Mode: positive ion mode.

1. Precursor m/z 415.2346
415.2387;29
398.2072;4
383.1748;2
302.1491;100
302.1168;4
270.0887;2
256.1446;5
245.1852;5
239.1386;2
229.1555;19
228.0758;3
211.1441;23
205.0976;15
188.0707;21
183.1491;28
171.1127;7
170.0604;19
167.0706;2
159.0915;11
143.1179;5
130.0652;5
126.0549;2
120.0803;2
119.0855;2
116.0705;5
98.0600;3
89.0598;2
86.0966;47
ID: [M+H]+ of C22H30N4O4; a weak lead is CC(C)CC(N)C(=O)N1CCCC1C(=O)NC(Cc1c[nH]c2ccccc12)C(=O)O or something close to it. Likely class: Carboxylic acids and derivatives. (p = 0.52). RT 163 s.
Peaks:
  86.0966 = C5H12N+
  116.0705 = C5H10NO2+
  130.0652 = C9H8N+
  143.1179 = C7H15N2O+
  159.0915 = C10H11N2+
  170.0604 = C11H8NO+
  171.1127 = C8H15N2O2+
  183.1491 = C10H19N2O+
  188.0707 = C11H10NO2+
  205.0976 = C11H13N2O2+
  211.1441 = C11H19N2O2+
  229.1555 = C11H21N2O3+
  245.1852 = C12H25N2O3+
  256.1446 = C15H18N3O+
  302.1491 = C16H20N3O3+
  415.2387 = C22H31N4O4+ precursor
Ranked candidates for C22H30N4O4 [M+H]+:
  CC(C)CC(N)C(=O)N1CCCC1C(=O)NC(Cc1c[nH]c2ccccc12)C(=O)O (0.16)
  none of these (0.84)

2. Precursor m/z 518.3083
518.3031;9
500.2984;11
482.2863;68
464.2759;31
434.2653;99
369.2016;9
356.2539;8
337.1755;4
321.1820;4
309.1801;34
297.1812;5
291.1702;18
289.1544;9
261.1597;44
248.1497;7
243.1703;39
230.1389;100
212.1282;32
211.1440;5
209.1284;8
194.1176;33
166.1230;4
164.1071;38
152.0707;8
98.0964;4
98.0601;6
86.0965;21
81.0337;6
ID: Mass differences fit H2O to 500.2984, 2 H2O to 482.2863, 3 H2O to 464.2759. Fragments with one fitting formula: 86.0965 C5H12N+, 81.0337 C5H5O+. Candidate ion formulas, none certain: C24H44N3O9+ (93% of fragment height). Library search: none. RT 163 s.

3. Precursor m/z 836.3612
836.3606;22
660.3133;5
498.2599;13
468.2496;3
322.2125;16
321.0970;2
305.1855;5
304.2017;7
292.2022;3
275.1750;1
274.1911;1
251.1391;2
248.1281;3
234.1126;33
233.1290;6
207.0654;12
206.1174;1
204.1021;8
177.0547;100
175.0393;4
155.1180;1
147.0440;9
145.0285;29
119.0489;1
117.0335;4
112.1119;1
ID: C43H54N3O14+; most likely C43H53N3O14 as [M+H]+. No structure assigned. (p = 0.81). RT 165 s.
Peaks:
  145.0285 = C9H5O2+
  147.0440 = C9H7O2+
  175.0393 = C10H7O3+
  177.0547 = C10H9O3+
  204.1021 = C12H14NO2+
  207.0654 = C11H11O4+
  233.1290 = C13H17N2O2+
  234.1126 = C13H16NO3+
  304.2017 = C17H26N3O2+
  305.1855 = C17H25N2O3+
  322.2125 = C17H28N3O3+
  498.2599 = C27H36N3O6+
  660.3133 = C33H46N3O11+
  836.3606 = C43H54N3O14+ precursor

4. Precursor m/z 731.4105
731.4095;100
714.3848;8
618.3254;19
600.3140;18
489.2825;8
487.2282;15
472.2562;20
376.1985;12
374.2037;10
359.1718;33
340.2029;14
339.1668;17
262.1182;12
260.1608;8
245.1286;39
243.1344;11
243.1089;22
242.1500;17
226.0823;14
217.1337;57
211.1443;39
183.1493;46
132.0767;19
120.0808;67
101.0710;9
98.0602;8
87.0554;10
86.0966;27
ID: C35H55N8O9+; most likely C35H54N8O9 as [M+H]+. No structure assigned. Likely class: Polypeptides. (p = 0.85). RT 168 s.
Peaks:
  86.0966 = C5H12N+
  87.0554 = C3H7N2O+
  98.0602 = C5H8NO+
  101.0710 = C4H9N2O+
  120.0808 = C8H10N+
  132.0767 = C4H10N3O2+
  183.1493 = C10H19N2O+
  211.1443 = C11H19N2O2+
  217.1337 = C13H17N2O+
  226.0823 = C9H12N3O4+
  242.1500 = C11H20N3O3+
  245.1286 = C14H17N2O2+
  262.1182 = C13H16N3O3+
  340.2029 = C20H26N3O2+
  374.2037 = C15H28N5O6+
  618.3254 = C29H44N7O8+
  714.3848 = C35H52N7O9+
  731.4095 = C35H55N8O9+ precursor
Ranked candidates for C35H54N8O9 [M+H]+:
  CC(C)CC(N)C(=O)N1CCCC1C(=O)NC(Cc1ccccc1)C(=O)NC(CC(N)=O)C(=O)NC(CCC(N)=O)C(=O)NC(CC(C)C)C(=O)O (0.16)
  none of these (0.84)

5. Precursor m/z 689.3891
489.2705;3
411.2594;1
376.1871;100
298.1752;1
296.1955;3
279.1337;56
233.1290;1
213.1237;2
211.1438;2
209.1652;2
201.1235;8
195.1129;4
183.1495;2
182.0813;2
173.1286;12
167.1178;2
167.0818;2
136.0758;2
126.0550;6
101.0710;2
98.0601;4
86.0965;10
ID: C34H53N6O9+; most likely C34H52N6O9 as [M+H]+. No structure assigned. (p = 0.89). RT 168 s.
Peaks:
  86.0965 = C5H12N+
  126.0550 = C6H8NO2+
  173.1286 = C8H17N2O2+
  201.1235 = C9H17N2O3+
  279.1337 = C14H19N2O4+
  376.1871 = C19H26N3O5+

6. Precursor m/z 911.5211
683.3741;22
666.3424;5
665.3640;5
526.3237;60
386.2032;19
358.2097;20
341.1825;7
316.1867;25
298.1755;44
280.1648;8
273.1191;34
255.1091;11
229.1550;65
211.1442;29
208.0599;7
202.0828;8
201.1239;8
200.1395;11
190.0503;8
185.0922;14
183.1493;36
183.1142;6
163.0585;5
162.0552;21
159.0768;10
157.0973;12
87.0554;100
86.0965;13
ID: Fragments with one fitting formula: 159.0768 C6H11N2O3+, 157.0973 C7H13N2O2+, 87.0554 C3H7N2O+, 86.0965 C5H12N+. No confident formula. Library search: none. RT 169 s.

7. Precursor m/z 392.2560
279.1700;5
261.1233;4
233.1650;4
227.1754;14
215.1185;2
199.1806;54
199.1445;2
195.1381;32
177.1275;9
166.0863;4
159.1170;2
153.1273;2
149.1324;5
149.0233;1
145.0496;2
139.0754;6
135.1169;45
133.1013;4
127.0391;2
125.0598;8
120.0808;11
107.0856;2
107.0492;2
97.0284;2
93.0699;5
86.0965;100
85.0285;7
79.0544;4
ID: [M+H]+ of C21H33N3O4; a weak lead is Leu-Leu-Phe, CC(C)CC(N)C(=O)NC(CC(C)C)C(=O)NC(Cc1ccccc1)C(=O)O or something close to it. Likely class: Polypeptides. A better scan would help confirm this. (p = 0.51). RT 169 s.
Peaks:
  79.0544 = C6H7+
  85.0285 = C4H5O2+
  86.0965 = C5H12N+
  93.0699 = C7H9+
  120.0808 = C8H10N+
  125.0598 = C7H9O2+
  133.1013 = C10H13+
  135.1169 = C10H15+
  139.0754 = C8H11O2+
  149.1324 = C11H17+
  177.1275 = C12H17O+
  195.1381 = C12H19O2+
  199.1806 = C11H23N2O+
  227.1754 = C12H23N2O2+
  279.1700 = C15H23N2O3+
Ranked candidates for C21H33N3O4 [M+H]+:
  Leu-Leu-Phe, CC(C)CC(N)C(=O)NC(CC(C)C)C(=O)NC(Cc1ccccc1)C(=O)O (0.17)
  Ile-Leu-Phe, CCC(C)C(N)C(=O)NC(CC(C)C)C(=O)NC(Cc1ccccc1)C(=O)O (0.04)
  Leu-Ile-Phe, CCC(C)C(NC(=O)C(N)CC(C)C)C(=O)NC(Cc1ccccc1)C(=O)O (0.04)
  Ile-Ile-Phe, CCC(C)C(N)C(=O)NC(C(=O)NC(Cc1ccccc1)C(=O)O)C(C)CC (0.03)
  none of these (0.72)

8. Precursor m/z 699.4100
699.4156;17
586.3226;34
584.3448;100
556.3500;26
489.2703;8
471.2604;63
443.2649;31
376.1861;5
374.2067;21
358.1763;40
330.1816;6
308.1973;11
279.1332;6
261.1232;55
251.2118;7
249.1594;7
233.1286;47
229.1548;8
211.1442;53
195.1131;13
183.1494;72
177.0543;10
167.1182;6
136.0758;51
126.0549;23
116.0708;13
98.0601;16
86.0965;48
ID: Fragments with one fitting formula: 167.1182 C9H15N2O+, 136.0758 C8H10NO+, 116.0708 C5H10NO2+, 98.0601 C5H8NO+, 86.0965 C5H12N+. No confident formula. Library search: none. RT 170 s.

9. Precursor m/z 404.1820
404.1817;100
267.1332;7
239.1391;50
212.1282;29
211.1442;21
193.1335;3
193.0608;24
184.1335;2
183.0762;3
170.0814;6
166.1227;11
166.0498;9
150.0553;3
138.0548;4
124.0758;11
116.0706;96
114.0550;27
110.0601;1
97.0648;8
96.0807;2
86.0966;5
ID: Candidate ion formulas, none certain: C20H26N3O6+ (100% of fragment height). Top candidate: [M+H]+ of C20H25N3O6. If C20H26N3O6+: peaks explained: 267.1332 C13H19N2O4+, 239.1391 C12H19N2O3+, 212.1282 C11H18NO3+, 211.1442 C11H19N2O2+, 193.0608 C9H9N2O3+, 170.0814 C8H12NO3+, 166.1227 C10H16NO+, 166.0498 C8H8NO3+, 124.0758 C7H10NO+, 116.0706 C5H10NO2+, 114.0550 C5H8NO2+, 97.0648 C6H9O+, 86.0966 C5H12N+. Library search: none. RT 171 s.

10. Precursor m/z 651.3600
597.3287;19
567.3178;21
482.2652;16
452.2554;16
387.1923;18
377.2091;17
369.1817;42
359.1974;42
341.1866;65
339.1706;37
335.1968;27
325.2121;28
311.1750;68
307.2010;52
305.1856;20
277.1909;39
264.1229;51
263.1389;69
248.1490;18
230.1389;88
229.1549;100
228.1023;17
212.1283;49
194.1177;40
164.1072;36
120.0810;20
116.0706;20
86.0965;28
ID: C32H51N4O10+; most likely C32H50N4O10 as [M+H]+. No structure assigned. A better scan would help confirm this. (p = 0.75). RT 171 s.
Peaks:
  86.0965 = C5H12N+
  116.0706 = C5H10NO2+
  120.0810 = C8H10N+
  164.1072 = C10H14NO+
  194.1177 = C11H16NO2+
  212.1283 = C11H18NO3+
  228.1023 = C14H14NO2+
  229.1549 = C11H21N2O3+
  230.1389 = C11H20NO4+
  248.1490 = C11H22NO5+
  263.1389 = C14H19N2O3+
  264.1229 = C14H18NO4+
  277.1909 = C16H25N2O2+
  305.1856 = C17H25N2O3+
  307.2010 = C17H27N2O3+
  311.1750 = C19H23N2O2+
  325.2121 = C17H29N2O4+
  335.1968 = C18H27N2O4+
  339.1706 = C20H23N2O3+
  341.1866 = C20H25N2O3+
  359.1974 = C20H27N2O4+
  369.1817 = C21H25N2O4+
  377.2091 = C20H29N2O5+
  387.1923 = C21H27N2O5+
  452.2554 = C28H36O5+•
  597.3287 = C32H45N4O7+

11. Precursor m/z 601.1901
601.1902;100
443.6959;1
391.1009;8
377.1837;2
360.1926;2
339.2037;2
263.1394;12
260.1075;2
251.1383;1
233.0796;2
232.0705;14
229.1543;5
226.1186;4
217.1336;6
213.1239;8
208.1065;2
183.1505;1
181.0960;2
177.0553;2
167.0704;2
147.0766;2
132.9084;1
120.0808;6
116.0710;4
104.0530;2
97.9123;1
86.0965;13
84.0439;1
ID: Fragments with one fitting formula: 147.0766 C5H11N2O3+, 120.0808 C8H10N+, 116.0710 C5H10NO2+, 86.0965 C5H12N+, 84.0439 C4H6NO+. No confident formula. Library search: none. RT 172 s.

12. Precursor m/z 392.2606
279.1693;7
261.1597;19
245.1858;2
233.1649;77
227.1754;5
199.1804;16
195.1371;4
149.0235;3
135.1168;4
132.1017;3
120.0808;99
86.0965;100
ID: Fragments with one fitting formula: 120.0808 C8H10N+, 86.0965 C5H12N+. No confident formula. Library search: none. RT 172 s.

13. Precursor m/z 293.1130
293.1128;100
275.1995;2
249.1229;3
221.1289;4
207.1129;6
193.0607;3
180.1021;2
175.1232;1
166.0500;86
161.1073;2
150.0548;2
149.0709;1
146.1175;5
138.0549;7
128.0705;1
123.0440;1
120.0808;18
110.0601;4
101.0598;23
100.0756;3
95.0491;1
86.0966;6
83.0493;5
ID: Candidate ion formulas, none certain: C14H17N2O5+ (97% of fragment height). Top candidate: [M+H]+ of C14H16N2O5. If C14H17N2O5+: assigned ions: 221.1289 C12H17N2O2+, 207.1129 C11H15N2O2+, 166.0500 C8H8NO3+, 138.0549 C7H8NO2+, 120.0808 C8H10N+, 110.0601 C6H8NO+, 101.0598 C5H9O2+, 86.0966 C5H12N+, 83.0493 C5H7O+. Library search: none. RT 172 s.

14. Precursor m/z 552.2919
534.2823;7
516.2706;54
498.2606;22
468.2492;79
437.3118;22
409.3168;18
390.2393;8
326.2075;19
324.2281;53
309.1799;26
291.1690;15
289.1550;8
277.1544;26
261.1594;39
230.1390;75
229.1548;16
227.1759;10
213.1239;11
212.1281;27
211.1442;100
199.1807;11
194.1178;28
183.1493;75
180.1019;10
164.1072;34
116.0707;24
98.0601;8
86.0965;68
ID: Ion formula probably C27H42N3O9+. (p = 0.52). RT 172 s.
Peaks:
  86.0965 = C5H12N+
  98.0601 = C5H8NO+
  116.0707 = C5H10NO2+
  164.1072 = C10H14NO+
  180.1019 = C10H14NO2+
  183.1493 = C10H19N2O+
  194.1178 = C11H16NO2+
  199.1807 = C11H23N2O+
  211.1442 = C11H19N2O2+
  212.1281 = C11H18NO3+
  213.1239 = C10H17N2O3+
  227.1759 = C12H23N2O2+
  229.1548 = C11H21N2O3+
  230.1390 = C11H20NO4+
  261.1594 = C15H21N2O2+
  277.1544 = C15H21N2O3+
  289.1550 = C16H21N2O3+
  291.1690 = C16H23N2O3+
  309.1799 = C16H25N2O4+
  324.2281 = C17H30N3O3+
  326.2075 = C16H28N3O4+
  390.2393 = C21H32N3O4+
  468.2492 = C26H34N3O5+
  498.2606 = C27H36N3O6+
  516.2706 = C27H38N3O7+
  534.2823 = C27H40N3O8+

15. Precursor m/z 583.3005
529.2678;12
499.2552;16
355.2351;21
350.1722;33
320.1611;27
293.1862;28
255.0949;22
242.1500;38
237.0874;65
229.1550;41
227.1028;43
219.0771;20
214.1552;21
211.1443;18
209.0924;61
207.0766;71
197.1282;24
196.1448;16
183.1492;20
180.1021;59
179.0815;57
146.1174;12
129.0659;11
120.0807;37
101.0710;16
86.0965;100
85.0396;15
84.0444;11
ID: Mass differences fit 3 H2O to 529.2678. Fragments with one fitting formula: 129.0659 C5H9N2O2+, 120.0807 C8H10N+, 101.0710 C4H9N2O+, 86.0965 C5H12N+, 85.0396 C3H5N2O+, 84.0444 C4H6NO+. No confident formula. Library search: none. RT 173 s.

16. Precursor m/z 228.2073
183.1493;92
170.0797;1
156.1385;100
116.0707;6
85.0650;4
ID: Ion formula probably C12H26N3O+. (p = 0.85). RT 173 s.
Peaks:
  156.1385 = C9H18NO+
  183.1493 = C10H19N2O+

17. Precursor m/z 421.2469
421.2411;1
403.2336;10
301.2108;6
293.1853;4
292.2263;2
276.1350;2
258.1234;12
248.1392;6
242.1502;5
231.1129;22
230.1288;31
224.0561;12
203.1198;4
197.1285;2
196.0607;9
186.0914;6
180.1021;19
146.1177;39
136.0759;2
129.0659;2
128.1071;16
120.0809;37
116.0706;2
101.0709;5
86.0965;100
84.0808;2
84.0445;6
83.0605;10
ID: C21H33N4O5+; most likely C21H32N4O5 as [M+H]+. No structure assigned. A better scan would help confirm this. (p = 0.79). RT 174 s.
Peaks:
  83.0605 = C4H7N2+
  84.0445 = C4H6NO+
  86.0965 = C5H12N+
  101.0709 = C4H9N2O+
  120.0809 = C8H10N+
  128.1071 = C7H14NO+
  146.1177 = C7H16NO2+
  180.1021 = C10H14NO2+
  186.0914 = C12H12NO+
  196.0607 = C9H10NO4+
  224.0561 = C10H10NO5+
  230.1288 = C13H16N3O+
  231.1129 = C13H15N2O2+
  242.1502 = C11H20N3O3+
  248.1392 = C13H18N3O2+
  258.1234 = C14H16N3O2+
  293.1853 = C16H25N2O3+
  301.2108 = C15H29N2O4+
  403.2336 = C21H31N4O4+
  421.2411 = C21H33N4O5+ precursor

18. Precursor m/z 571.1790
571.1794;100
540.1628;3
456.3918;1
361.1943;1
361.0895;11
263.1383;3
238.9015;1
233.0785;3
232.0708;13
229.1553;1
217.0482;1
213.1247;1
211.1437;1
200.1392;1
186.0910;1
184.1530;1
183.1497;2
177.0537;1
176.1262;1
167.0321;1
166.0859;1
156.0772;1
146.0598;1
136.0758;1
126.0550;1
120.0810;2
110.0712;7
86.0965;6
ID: Fragments with one fitting formula: 136.0758 C8H10NO+, 120.0810 C8H10N+, 110.0712 C5H8N3+, 86.0965 C5H12N+. No confident formula. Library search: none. RT 174 s.

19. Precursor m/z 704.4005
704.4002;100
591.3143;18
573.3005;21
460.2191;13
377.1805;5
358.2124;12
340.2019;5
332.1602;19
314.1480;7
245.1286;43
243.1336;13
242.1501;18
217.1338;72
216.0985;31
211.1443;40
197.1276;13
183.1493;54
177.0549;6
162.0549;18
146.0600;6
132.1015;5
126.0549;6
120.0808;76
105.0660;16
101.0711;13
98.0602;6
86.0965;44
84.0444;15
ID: Fragments with one fitting formula: 120.0808 C8H10N+, 105.0660 C3H9N2O2+, 101.0711 C4H9N2O+, 98.0602 C5H8NO+, 86.0965 C5H12N+, 84.0444 C4H6NO+. No confident formula. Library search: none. RT 174 s.

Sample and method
Organism or sample type: Zea mays, Bacillus subtilis
Instrument: Q-Exactive
Preparation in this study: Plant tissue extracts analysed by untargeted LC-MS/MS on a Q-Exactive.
Time: time point T4
Material: seed
Project: Corn Time Laps II
MassIVE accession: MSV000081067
